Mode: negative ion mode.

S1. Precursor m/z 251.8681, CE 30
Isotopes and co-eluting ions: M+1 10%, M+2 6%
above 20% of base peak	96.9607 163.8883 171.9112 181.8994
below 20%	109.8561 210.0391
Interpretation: Likely inorganic or metal-containing ion. (p = 0.65). Retention 41 s.

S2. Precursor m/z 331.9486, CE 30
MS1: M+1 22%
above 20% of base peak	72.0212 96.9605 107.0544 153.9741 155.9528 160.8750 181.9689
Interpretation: Likely inorganic or metal-containing ion. (p = 0.65). Retention 41 s.

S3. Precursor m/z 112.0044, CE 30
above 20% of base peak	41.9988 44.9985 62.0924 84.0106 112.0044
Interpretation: Ion C4H2NO3-, likely [M-H]- of C4H3NO3; structure open. (p = 0.89). Retention 41 s.
Annotated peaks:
- 41.9988 = CNO-
- 44.9985 = CHO2-
- 112.0044 = C4H2NO3- precursor

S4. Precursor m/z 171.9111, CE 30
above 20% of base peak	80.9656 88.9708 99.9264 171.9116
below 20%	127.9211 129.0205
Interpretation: Likely inorganic or metal-containing ion. (p = 0.65). Retention 41 s.

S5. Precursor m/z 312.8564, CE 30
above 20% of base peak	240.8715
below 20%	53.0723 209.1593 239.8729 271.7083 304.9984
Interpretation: Likely inorganic or metal-containing ion. (p = 0.65). Retention 42 s.

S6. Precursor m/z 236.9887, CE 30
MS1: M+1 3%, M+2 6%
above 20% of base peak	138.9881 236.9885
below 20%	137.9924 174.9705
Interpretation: Likely inorganic or metal-containing ion. (p = 0.80). Retention 42 s.

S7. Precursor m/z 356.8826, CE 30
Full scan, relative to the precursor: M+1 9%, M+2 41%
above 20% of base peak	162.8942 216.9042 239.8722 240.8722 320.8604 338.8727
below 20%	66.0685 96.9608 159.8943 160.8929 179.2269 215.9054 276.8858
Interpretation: Likely inorganic or metal-containing ion. (p = 0.80). Retention 43 s.

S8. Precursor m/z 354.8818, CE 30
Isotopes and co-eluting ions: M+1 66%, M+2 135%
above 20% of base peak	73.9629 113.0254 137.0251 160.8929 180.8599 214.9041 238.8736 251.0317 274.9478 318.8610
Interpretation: Likely inorganic or metal-containing ion. (p = 0.65). Retention 43 s.

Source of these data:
Instrument: Thermo Orbitrap Exploris 120
Method: negative ion mode
Group: thermophile
Strain: isolate DR1
Material: sterilized milk culture
Treatment: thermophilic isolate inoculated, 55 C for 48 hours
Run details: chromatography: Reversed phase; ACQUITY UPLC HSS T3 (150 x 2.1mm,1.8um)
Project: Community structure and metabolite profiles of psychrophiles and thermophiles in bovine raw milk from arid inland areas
